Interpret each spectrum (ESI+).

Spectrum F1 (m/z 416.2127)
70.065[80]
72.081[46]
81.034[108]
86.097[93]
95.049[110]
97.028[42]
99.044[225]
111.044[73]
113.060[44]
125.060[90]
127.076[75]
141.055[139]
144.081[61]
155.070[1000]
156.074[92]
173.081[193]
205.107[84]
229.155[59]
Ion C16H34NO11+, likely [M+NH4]+ of C16H30O11; structure open. Class: Organooxygen compounds. (p = 0.88). Retention time: 1.9 min.
Peaks:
  81.034 C5H5O+
  95.049 C6H7O+
  97.028 C5H5O2+
  99.044 C5H7O2+
  111.044 C6H7O2+
  113.060 C6H9O2+
  125.060 C7H9O2+
  127.076 C7H11O2+
  141.055 C7H9O3+
  155.070 C8H11O3+
  173.081 C8H13O4+
  205.107 C9H17O5+

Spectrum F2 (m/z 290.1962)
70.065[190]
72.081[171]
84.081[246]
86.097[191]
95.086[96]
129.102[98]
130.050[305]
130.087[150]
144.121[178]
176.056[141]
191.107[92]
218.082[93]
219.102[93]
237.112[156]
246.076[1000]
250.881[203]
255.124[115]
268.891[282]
Tentative composition C14H28NO5+. A better scan would help confirm this. Some main peaks are unassigned, so the spectrum may be mixed. Retention time: 1.9 min.

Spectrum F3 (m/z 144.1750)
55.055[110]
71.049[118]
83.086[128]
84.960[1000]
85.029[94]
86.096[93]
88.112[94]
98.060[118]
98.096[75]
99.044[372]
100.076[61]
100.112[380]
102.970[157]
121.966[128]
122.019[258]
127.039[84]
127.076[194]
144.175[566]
Tentative composition C9H22N+. This spectrum alone may not be enough to confirm it. Retention time: 1.9 min.

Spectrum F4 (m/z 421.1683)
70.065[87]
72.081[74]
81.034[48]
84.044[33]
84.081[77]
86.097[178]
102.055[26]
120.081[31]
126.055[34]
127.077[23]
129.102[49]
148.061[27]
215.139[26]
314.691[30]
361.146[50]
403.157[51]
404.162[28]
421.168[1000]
Neutral losses: H2O to 403.157, C2H4O2 to 361.146. Ranked ion formulas (unconfirmed): C14H25N6O9+, score 0.67. Top candidate: [M+H]+ of C14H24N6O9. Assuming C14H25N6O9+: fragment formulas: 403.157 C14H23N6O8+, 361.146 C12H21N6O7+, 215.139 C10H19N2O3+, 148.061 C5H10NO4+, 129.102 C6H13N2O+, 126.055 C6H8NO2+, 120.081 C8H10N+, 102.055 C4H8NO2+, 86.097 C5H12N+, 84.081 C5H10N+, 84.044 C4H6NO+, 81.034 C5H5O+, 72.081 C4H10N+, 70.065 C4H8N+. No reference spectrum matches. Retention time: 1.9 min.

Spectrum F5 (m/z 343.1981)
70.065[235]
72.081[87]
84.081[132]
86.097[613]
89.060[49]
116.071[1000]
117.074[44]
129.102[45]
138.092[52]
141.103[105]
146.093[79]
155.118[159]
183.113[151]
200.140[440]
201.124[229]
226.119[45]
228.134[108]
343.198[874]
Ion C15H27N4O5+, likely [M+H]+ of C15H26N4O5; structure open. (p = 0.75). Retention time: 2.0 min.
Peaks:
  70.065 C4H8N+
  72.081 C4H10N+
  84.081 C5H10N+
  86.097 C5H12N+
  89.060 C4H9O2+
  116.071 C5H10NO2+
  129.102 C6H13N2O+
  138.092 C8H12NO+
  141.103 C7H13N2O+
  146.093 C5H12N3O2+
  155.118 C8H15N2O+
  183.113 C9H15N2O2+
  200.140 C9H18N3O2+
  201.124 C9H17N2O3+
  226.119 C10H16N3O3+
  228.134 C10H18N3O3+
  343.198 precursor

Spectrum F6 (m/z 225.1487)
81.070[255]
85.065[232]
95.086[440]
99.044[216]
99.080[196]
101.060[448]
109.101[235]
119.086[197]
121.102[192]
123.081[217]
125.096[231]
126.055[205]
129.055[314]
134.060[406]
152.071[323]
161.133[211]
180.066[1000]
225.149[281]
Neutral losses: CH2O2 + H2O to 161.133. Small ions: 161.133 C12H17+, 152.071 C8H10NO2+, 129.055 C6H9O3+, 125.096 C8H13O+, 123.081 C8H11O+, 121.102 C9H13+, 119.086 C9H11+, 109.101 C8H13+, 101.060 C5H9O2+, 99.080 C6H11O+, 99.044 C5H7O2+, 95.086 C7H11+, 85.065 C5H9O+, 81.070 C6H9+. No confident formula. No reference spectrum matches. Retention time: 2.0 min.

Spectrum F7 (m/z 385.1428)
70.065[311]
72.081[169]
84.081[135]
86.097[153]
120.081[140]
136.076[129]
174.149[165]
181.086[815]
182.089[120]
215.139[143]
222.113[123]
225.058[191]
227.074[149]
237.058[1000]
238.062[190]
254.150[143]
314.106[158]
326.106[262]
Tentative composition C17H25N2O6S+. A better scan would help confirm this. (p = 0.68). Retention time: 2.0 min.
Peaks:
  70.065 C4H8N+
  72.081 C4H10N+
  84.081 C5H10N+
  86.097 C5H12N+
  120.081 C8H10N+
  136.076 C8H10NO+
  174.149 C9H20NO2+
  181.086 C10H13O3+
  215.139 C10H19N2O3+
  222.113 C12H16NO3+
  225.058 C11H13O3S+
  227.074 C11H15O3S+
  237.058 C12H13O3S+
  314.106 C14H20NO5S+
  326.106 C15H20NO5S+

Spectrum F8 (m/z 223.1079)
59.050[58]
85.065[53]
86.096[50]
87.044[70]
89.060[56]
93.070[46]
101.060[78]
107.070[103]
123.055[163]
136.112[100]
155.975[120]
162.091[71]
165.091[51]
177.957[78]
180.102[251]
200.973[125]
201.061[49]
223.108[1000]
Tentatively 5-(3-carbamoylpyridin-1-ium-1-yl)pentanoic acid, NC(=O)c1ccc[n+](CCCCC(=O)O)c1 (C11H15N2O3, [M]+). A better scan would help confirm this. (p = 0.59). Retention time: 2.0 min.
Peaks:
  59.050 C3H7O+
  85.065 C5H9O+
  86.096 C5H12N+
  87.044 C4H7O2+
  93.070 C7H9+
  101.060 C5H9O2+
  107.070 C4H11O3+
  123.055 C6H7N2O+
  136.112 C9H14N+
  162.091 C10H12NO+
  165.091 C10H13O2+
  180.102 C10H14NO2+
  223.108 precursor
Possible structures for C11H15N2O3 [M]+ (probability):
  5-(3-carbamoylpyridin-1-ium-1-yl)pentanoic acid, NC(=O)c1ccc[n+](CCCCC(=O)O)c1, p=59%
  other, p=41%

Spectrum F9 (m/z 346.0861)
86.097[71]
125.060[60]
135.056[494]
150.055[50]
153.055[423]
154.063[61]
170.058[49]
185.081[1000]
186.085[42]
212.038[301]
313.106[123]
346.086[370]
Ion C16H16N3O4S+, likely [M+H]+ of C16H15N3O4S; structure open. (p = 0.99). Retention time: 2.1 min.
Peaks:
  125.060 C7H9O2+
  135.056 C7H7N2O+
  150.055 C8H8NO2+
  153.055 C8H9O3+
  212.038 C9H10NO3S+
  313.106 C16H15N3O4+•
  346.086 precursor

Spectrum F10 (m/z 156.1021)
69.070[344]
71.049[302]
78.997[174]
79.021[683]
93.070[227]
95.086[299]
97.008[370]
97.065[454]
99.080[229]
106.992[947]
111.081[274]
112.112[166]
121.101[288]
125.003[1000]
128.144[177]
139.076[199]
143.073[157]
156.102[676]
Composition C8H14NO2+; not identified further. May be an in-source fragment. Retention time: 2.1 min.

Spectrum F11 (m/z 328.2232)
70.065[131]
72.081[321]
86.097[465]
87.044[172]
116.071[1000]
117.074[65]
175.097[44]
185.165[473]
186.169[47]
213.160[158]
[M+H]+ of C16H29N3O4; a weak lead is Leu-Val-Pro, CC(C)CC(N)C(=O)NC(C(=O)N1CCCC1C(=O)O)C(C)C or something close to it. Class: Carboxylic acids and derivatives. (p = 0.52). Retention time: 2.1 min.
Peaks:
  70.065 C4H8N+
  72.081 C4H10N+
  86.097 C5H12N+
  87.044 C4H7O2+
  116.071 C5H10NO2+
  175.097 C8H15O4+
  185.165 C10H21N2O+
  213.160 C11H21N2O2+
Possible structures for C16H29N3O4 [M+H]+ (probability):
  Ile-Val-Pro, CCC(C)C(N)C(=O)NC(C(=O)N1CCCC1C(=O)O)C(C)C, p=10%
  Val-Ile-Pro, CCC(C)C(NC(=O)C(N)C(C)C)C(=O)N1CCCC1C(=O)O, p=8%
  Leu-Val-Pro, CC(C)CC(N)C(=O)NC(C(=O)N1CCCC1C(=O)O)C(C)C, p=6%
  Val-Leu-Pro, CC(C)CC(NC(=O)C(N)C(C)C)C(=O)N1CCCC1C(=O)O, p=4%
  other, p=72%

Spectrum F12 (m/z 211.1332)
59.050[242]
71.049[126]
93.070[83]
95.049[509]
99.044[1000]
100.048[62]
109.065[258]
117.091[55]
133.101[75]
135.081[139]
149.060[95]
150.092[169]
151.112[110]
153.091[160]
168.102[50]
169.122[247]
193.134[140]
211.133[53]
Ion C12H19O3+, likely [M+H]+ of C12H18O3; structure open. (p = 0.87). Retention time: 2.1 min.
Peaks:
  59.050 C3H7O+
  71.049 C4H7O+
  93.070 C7H9+
  95.049 C6H7O+
  99.044 C5H7O2+
  109.065 C7H9O+
  117.091 C6H13O2+
  133.101 C10H13+
  135.081 C9H11O+
  149.060 C9H9O2+
  151.112 C10H15O+
  153.091 C9H13O2+
  169.122 C10H17O2+
  211.133 precursor

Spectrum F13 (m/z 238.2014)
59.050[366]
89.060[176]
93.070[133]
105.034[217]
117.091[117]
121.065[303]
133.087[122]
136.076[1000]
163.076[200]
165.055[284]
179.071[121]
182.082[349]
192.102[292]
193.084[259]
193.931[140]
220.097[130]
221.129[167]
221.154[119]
Tentative composition C11H28NO4+. A better scan would help confirm this. Some main peaks are unassigned, so the spectrum may be mixed. Retention time: 2.1 min.

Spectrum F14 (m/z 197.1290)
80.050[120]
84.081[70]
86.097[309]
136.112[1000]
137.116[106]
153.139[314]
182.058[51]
Tentative composition C10H17N2O2+. (p = 0.71). Retention time: 2.1 min.
Peaks:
  80.050 C5H6N+
  84.081 C5H10N+
  86.097 C5H12N+
  136.112 C9H14N+
  153.139 C9H17N2+

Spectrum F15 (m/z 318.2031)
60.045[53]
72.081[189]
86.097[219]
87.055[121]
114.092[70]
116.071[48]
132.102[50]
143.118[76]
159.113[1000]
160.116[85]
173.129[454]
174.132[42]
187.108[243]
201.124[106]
[M+H]+ of C14H27N3O5; a weak lead is Ser-Val-Leu, CC(C)CC(NC(=O)C(NC(=O)C(N)CO)C(C)C)C(=O)O or something close to it. Class: Carboxylic acids and derivatives. (p = 0.52). Retention time: 2.1 min.
Peaks:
  60.045 C2H6NO+
  72.081 C4H10N+
  86.097 C5H12N+
  87.055 C3H7N2O+
  114.092 C6H12NO+
  116.071 C5H10NO2+
  132.102 C6H14NO2+
  143.118 C7H15N2O+
  159.113 C7H15N2O2+
  173.129 C8H17N2O2+
  187.108 C8H15N2O3+
  201.124 C9H17N2O3+
Possible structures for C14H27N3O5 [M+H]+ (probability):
  Ser-Val-Ile, CCC(C)C(NC(=O)C(NC(=O)C(N)CO)C(C)C)C(=O)O, p=20%
  Ser-Val-Leu, CC(C)CC(NC(=O)C(NC(=O)C(N)CO)C(C)C)C(=O)O, p=15%
  Ser-Leu-Val, CC(C)CC(NC(=O)C(N)CO)C(=O)NC(C(=O)O)C(C)C, p=7%
  other, p=58%

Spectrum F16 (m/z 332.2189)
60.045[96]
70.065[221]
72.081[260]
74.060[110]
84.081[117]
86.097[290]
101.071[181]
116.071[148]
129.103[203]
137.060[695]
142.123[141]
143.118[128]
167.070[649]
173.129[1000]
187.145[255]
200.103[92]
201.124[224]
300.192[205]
Ion C15H30N3O5+, likely [M+H]+ of C15H29N3O5; structure open. (p = 0.84). Retention time: 2.1 min.
Peaks:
  60.045 C2H6NO+
  70.065 C4H8N+
  72.081 C4H10N+
  74.060 C3H8NO+
  84.081 C5H10N+
  86.097 C5H12N+
  101.071 C4H9N2O+
  116.071 C5H10NO2+
  129.103 C6H13N2O+
  137.060 C8H9O2+
  142.123 C8H16NO+
  143.118 C7H15N2O+
  167.070 C9H11O3+
  173.129 C8H17N2O2+
  187.145 C9H19N2O2+
  200.103 C8H14N3O3+
  201.124 C9H17N2O3+
  300.192 C14H26N3O4+
Possible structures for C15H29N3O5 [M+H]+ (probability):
  Thr-Val-Leu, CC(C)CC(NC(=O)C(NC(=O)C(N)C(C)O)C(C)C)C(=O)O, p=16%
  Thr-Val-Ile, CCC(C)C(NC(=O)C(NC(=O)C(N)C(C)O)C(C)C)C(=O)O, p=9%
  other, p=75%

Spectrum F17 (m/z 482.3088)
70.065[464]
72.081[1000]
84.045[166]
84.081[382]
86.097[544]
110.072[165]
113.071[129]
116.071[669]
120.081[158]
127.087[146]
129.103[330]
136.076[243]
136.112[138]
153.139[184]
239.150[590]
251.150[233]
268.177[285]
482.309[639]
Tentative composition C22H40N7O5+. (p = 0.54). Retention time: 2.2 min.
Peaks:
  70.065 C4H8N+
  72.081 C4H10N+
  84.045 C4H6NO+
  84.081 C5H10N+
  86.097 C5H12N+
  110.072 C5H8N3+
  113.071 C5H9N2O+
  116.071 C5H10NO2+
  120.081 C8H10N+
  127.087 C6H11N2O+
  129.103 C6H13N2O+
  136.076 C8H10NO+
  136.112 C9H14N+
  153.139 C9H17N2+
  239.150 C11H19N4O2+
  251.150 C12H19N4O2+
  268.177 C12H22N5O2+
  482.309 precursor

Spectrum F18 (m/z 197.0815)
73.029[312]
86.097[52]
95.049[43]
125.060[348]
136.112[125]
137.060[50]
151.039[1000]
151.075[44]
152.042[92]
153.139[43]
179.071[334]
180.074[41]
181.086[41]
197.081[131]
Tentatively beta-Hydroxypropiovanillone, COc1cc(C(=O)CCO)ccc1O (C10H12O4, [M+H]+). Class: Organooxygen compounds. (p = 0.55). Retention time: 2.2 min.
Peaks:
  73.029 C3H5O2+
  95.049 C6H7O+
  125.060 C7H9O2+
  137.060 C8H9O2+
  151.039 C8H7O3+
  151.075 C9H11O2+
  179.071 C10H11O3+
  197.081 precursor
Possible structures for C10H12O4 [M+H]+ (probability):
  beta-Hydroxypropiovanillone, COc1cc(C(=O)CCO)ccc1O, p=55%
  3-hydroxy-1-(3-hydroxy-4-methoxyphenyl)propan-1-one, COc1ccc(C(=O)CCO)cc1O, p=3%
  other, p=42%

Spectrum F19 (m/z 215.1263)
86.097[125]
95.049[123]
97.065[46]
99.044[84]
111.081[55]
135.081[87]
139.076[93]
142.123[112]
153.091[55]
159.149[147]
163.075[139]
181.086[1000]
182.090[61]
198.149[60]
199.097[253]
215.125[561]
Small ions: 142.123 C8H16NO+, 139.076 C8H11O2+, 111.081 C7H11O+, 99.044 C5H7O2+, 95.049 C6H7O+, 86.097 C5H12N+. No confident formula. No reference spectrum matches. Retention time: 2.2 min.

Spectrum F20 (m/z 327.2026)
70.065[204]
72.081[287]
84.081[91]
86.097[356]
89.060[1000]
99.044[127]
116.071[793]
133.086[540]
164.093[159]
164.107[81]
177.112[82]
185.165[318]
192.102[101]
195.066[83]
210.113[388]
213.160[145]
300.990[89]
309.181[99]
Ranked ion formulas (unconfirmed): C15H27N4O4+, score 0.62. Top candidate: [M+H]+ of C15H26N4O4. Assuming C15H27N4O4+: peaks explained: 213.160 C11H21N2O2+, 210.113 C11H16NO3+, 195.066 C10H11O4+, 192.102 C11H14NO2+, 185.165 C10H21N2O+, 164.107 C10H14NO+, 116.071 C5H10NO2+, 99.044 C5H7O2+, 86.097 C5H12N+, 84.081 C5H10N+, 72.081 C4H10N+, 70.065 C4H8N+. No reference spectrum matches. Retention time: 2.3 min.

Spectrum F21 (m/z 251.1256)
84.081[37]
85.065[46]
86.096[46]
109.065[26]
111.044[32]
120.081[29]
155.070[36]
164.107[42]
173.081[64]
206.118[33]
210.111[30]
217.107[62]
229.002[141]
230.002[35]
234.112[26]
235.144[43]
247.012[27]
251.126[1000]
Small ions: 173.081 C8H13O4+, 155.070 C8H11O3+, 120.081 C8H10N+, 111.044 C6H7O2+, 109.065 C7H9O+, 86.096 C5H12N+, 85.065 C5H9O+, 84.081 C5H10N+. No confident formula. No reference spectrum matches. Retention time: 2.3 min.

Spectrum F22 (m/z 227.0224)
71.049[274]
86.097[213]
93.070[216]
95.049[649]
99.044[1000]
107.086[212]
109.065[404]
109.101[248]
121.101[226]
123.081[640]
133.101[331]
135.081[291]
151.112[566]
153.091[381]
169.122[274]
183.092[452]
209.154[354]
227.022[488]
Small ions: 99.044 C5H7O2+, 95.049 C6H7O+, 71.049 C4H7O+. No confident formula. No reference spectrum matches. Retention time: 2.3 min.

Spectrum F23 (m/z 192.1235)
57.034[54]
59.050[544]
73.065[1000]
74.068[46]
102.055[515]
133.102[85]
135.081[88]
Ion C8H18NO4+, likely [M+H]+ of C8H17NO4; structure open. Class: Carboxylic acids and derivatives. (p = 0.83). Retention time: 2.3 min.
Peaks:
  57.034 C3H5O+
  59.050 C3H7O+
  73.065 C4H9O+
  102.055 C4H8NO2+
Possible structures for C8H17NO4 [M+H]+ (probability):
  1-(1-methoxypropan-2-yloxy)propan-2-yl carbamate, COCC(C)OCC(C)OC(N)=O, p=14%
  2-(2-methoxypropoxy)propyl carbamate, COC(C)COC(C)COC(N)=O, p=3%
  other, p=83%

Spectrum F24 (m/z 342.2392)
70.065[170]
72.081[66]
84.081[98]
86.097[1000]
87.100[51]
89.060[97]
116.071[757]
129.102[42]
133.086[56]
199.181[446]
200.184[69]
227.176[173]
[M+H]+ of C17H31N3O4; a weak lead is Ile-Ile-Pro, CCC(C)C(N)C(=O)NC(C(=O)N1CCCC1C(=O)O)C(C)CC or something close to it. Class: Carboxylic acids and derivatives. (p = 0.52). Retention time: 2.3 min.
Peaks:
  70.065 C4H8N+
  72.081 C4H10N+
  84.081 C5H10N+
  86.097 C5H12N+
  116.071 C5H10NO2+
  129.102 C6H13N2O+
  199.181 C11H23N2O+
  227.176 C12H23N2O2+
Possible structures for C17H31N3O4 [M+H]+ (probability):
  Ile-Ile-Pro, CCC(C)C(N)C(=O)NC(C(=O)N1CCCC1C(=O)O)C(C)CC, p=25%
  Ile-Leu-Pro, CCC(C)C(N)C(=O)NC(CC(C)C)C(=O)N1CCCC1C(=O)O, p=8%
  Leu-Ile-Pro, CCC(C)C(NC(=O)C(N)CC(C)C)C(=O)N1CCCC1C(=O)O, p=5%
  Leu-Leu-Pro, CC(C)CC(N)C(=O)NC(CC(C)C)C(=O)N1CCCC1C(=O)O, p=5%
  other, p=57%

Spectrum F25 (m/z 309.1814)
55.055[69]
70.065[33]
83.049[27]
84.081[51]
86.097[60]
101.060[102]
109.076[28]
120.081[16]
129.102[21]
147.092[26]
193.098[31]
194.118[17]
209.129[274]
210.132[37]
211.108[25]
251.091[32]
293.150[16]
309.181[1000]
Ion C16H25N2O4+, likely [M+H]+ of C16H24N2O4; structure open. A better scan would help confirm this. (p = 0.78). Retention time: 2.3 min.
Peaks:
  55.055 C4H7+
  70.065 C4H8N+
  83.049 C5H7O+
  84.081 C5H10N+
  86.097 C5H12N+
  101.060 C5H9O2+
  109.076 C6H9N2+
  120.081 C8H10N+
  129.102 C6H13N2O+
  147.092 C9H11N2+
  193.098 C10H13N2O2+
  194.118 C11H16NO2+
  209.129 C11H17N2O2+
  211.108 C10H15N2O3+
  293.150 C15H21N2O4+
  309.181 precursor
